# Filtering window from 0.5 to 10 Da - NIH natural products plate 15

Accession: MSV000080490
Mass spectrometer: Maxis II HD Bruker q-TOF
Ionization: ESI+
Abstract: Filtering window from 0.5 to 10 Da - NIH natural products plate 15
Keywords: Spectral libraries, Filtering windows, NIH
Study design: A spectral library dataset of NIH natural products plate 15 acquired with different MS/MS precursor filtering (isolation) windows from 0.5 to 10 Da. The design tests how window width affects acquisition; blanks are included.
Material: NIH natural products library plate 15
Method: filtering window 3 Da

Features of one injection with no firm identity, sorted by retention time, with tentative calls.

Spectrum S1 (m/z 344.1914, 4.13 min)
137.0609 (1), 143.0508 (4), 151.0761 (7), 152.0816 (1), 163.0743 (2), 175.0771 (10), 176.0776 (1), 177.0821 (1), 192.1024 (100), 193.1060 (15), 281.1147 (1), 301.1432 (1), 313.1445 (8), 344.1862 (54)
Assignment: Ion formula probably C20H26NO4+. Estimated probability 0.80.
Peaks:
  143.0508 C10H7O+
  151.0761 C9H11O2+
  175.0771 C11H11O2+
  192.1024 C11H14NO2+
  313.1445 C19H21O4+ (CH5N lost)
  344.1862 C20H26NO4+ precursor

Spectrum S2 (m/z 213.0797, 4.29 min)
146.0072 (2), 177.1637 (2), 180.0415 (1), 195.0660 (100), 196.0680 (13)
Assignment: Candidate ion formulas, none certain: C11H9N4O+ (58% of fragment height). Top candidate: [M+H]+ of C11H8N4O.

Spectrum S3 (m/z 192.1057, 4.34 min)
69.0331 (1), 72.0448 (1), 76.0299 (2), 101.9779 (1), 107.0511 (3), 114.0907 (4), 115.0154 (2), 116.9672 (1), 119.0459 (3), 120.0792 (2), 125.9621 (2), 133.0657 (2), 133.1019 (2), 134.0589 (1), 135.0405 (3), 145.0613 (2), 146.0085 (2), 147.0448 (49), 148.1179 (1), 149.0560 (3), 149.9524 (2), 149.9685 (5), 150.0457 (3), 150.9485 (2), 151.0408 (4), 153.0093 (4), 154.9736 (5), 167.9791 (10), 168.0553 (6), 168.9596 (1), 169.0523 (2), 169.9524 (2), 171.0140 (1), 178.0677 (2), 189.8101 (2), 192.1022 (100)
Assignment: Reads as aluminium adduct ion (AlC7H16N3Na+). A better scan would help confirm this. Estimated probability 0.79.

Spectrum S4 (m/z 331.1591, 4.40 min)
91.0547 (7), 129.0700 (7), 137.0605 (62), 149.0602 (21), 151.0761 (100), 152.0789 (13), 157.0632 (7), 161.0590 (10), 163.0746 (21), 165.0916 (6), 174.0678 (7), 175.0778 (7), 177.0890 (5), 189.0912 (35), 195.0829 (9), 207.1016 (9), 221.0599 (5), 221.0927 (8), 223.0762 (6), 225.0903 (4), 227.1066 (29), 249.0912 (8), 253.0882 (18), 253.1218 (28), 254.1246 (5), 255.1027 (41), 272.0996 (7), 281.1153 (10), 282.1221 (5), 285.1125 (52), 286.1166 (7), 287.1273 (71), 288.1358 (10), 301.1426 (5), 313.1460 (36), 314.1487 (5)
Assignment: Ion C19H23O5+, likely [M+H]+ of C19H22O5; structure open. Estimated probability 0.85.
Peaks:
  91.0547 C7H7+
  129.0700 C10H9+
  137.0605 C8H9O2+
  149.0602 C9H9O2+
  151.0761 C9H11O2+
  161.0590 C10H9O2+
  163.0746 C10H11O2+
  165.0916 C10H13O2+
  189.0912 C12H13O2+
  207.1016 C12H15O3+
  225.0903 C15H13O2+
  227.1066 C15H15O2+
  249.0912 C17H13O2+ (C2H10O3 lost)
  253.0882 C16H13O3+ (C3H10O2 lost)
  253.1218 C17H17O2+ (C2H6O3 lost)
  255.1027 C16H15O3+ (C3H8O2 lost)
  285.1125 C17H17O4+ (C2H6O lost)
  287.1273 C17H19O4+ (C2H4O lost)
  301.1426 C18H21O4+ (CH2O lost)
  313.1460 C19H21O4+ (H2O lost)

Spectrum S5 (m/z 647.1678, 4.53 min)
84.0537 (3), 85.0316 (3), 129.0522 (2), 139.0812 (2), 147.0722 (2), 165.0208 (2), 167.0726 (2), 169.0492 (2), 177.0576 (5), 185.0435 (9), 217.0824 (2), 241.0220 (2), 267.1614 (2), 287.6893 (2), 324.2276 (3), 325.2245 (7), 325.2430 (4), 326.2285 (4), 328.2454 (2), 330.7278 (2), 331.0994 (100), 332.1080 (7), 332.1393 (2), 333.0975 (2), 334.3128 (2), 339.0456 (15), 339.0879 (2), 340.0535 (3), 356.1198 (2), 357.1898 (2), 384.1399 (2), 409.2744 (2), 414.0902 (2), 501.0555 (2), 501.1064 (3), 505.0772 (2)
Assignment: Tentatively Isorhamnetin 3-O-neohesperidoside, COc1cc(-c2oc3cc(O)cc(O)c3c(=O)c2OC2OC(CO)C(O)C(O)C2OC2OC(C)C(O)C(O)C2O)ccc1O or a related isomer (C28H32O16, [M+Na]+). A better scan would help confirm this. Estimated probability 0.65.
Candidates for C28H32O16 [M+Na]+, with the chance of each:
  Isorhamnetin 3-O-neohesperidoside, COc1cc(-c2oc3cc(O)cc(O)c3c(=O)c2OC2OC(CO)C(O)C(O)C2OC2OC(C)C(O)C(O)C2O)ccc1O 0.21
  COc1cc(-c2oc3cc(O)cc(O)c3c(=O)c2OC2OC(CO)C(OC3OC(C)C(O)C(O)C3O)C(O)C2O)ccc1O 0.03
  COc1cc(-c2oc3cc(O)cc(O)c3c(=O)c2OC2OC(C)C(O)C(O)C2OC2OC(CO)C(O)C(O)C2O)ccc1O 0.03
  not listed 0.73

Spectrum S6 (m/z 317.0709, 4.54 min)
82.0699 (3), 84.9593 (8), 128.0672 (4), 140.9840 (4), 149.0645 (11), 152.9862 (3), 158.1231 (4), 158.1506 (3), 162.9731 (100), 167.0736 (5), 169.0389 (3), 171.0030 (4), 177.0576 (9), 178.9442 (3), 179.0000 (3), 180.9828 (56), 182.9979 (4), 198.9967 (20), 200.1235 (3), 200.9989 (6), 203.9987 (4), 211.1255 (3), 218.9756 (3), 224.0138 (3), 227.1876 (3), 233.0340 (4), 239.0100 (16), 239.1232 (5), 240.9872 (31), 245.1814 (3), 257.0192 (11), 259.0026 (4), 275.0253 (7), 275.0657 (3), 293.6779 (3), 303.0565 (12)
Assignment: Likely inorganic or metal-containing ion. A better scan would help confirm this. Estimated probability 0.78.

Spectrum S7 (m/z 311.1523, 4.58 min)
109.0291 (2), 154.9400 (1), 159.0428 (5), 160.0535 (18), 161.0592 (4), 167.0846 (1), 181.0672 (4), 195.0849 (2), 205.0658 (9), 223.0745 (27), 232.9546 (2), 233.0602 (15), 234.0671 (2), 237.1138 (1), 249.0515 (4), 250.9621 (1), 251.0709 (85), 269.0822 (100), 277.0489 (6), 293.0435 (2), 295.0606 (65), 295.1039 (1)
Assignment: Likely metal adduct ion. Estimated probability 0.57.

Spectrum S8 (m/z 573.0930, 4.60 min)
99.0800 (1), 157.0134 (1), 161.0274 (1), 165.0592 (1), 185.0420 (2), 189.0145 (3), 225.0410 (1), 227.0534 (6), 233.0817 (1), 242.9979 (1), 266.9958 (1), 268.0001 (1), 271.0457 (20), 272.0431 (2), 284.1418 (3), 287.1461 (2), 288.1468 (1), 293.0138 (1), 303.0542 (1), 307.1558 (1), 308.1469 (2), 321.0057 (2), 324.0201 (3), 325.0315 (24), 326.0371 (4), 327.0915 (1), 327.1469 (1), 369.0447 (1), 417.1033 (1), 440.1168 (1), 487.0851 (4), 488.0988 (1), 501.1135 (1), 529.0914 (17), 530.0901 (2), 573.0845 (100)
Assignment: Tentatively Quercetin 3-O-malonylglucoside, O=C(O)CC(=O)OCC1OC(Oc2c(-c3ccc(O)c(O)c3)oc3cc(O)cc(O)c3c2=O)C(O)C(O)C1O or a related isomer (C24H22O15, [M+Na]+). Likely class: Flavonoids. Estimated probability 0.53.
Peaks:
  185.0420 C6H10NaO5+
  225.0410 C10H9O6+
  227.0534 C8H12NaO6+
  233.0817 C13H13O4+
  266.9958 C5H8NaO11+
  271.0457 C11H11O8+
  325.0315 C15H10NaO7+
  487.0851 C21H20NaO12+ (C3H2O3 lost)
  573.0845 C24H22NaO15+ precursor
Candidates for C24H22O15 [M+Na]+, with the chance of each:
  Quercetin 3-O-malonylglucoside, O=C(O)CC(=O)OCC1OC(Oc2c(-c3ccc(O)c(O)c3)oc3cc(O)cc(O)c3c2=O)C(O)C(O)C1O 0.53
  O=C(O)CC(=O)OC1C(O)C(CO)OC(Oc2c(-c3ccc(O)c(O)c3)oc3cc(O)cc(O)c3c2=O)C1O 0.07
  O=C(O)CC(=O)OC1C(Oc2c(-c3ccc(O)c(O)c3)oc3cc(O)cc(O)c3c2=O)OC(CO)C(O)C1O 0.05
  not listed 0.35
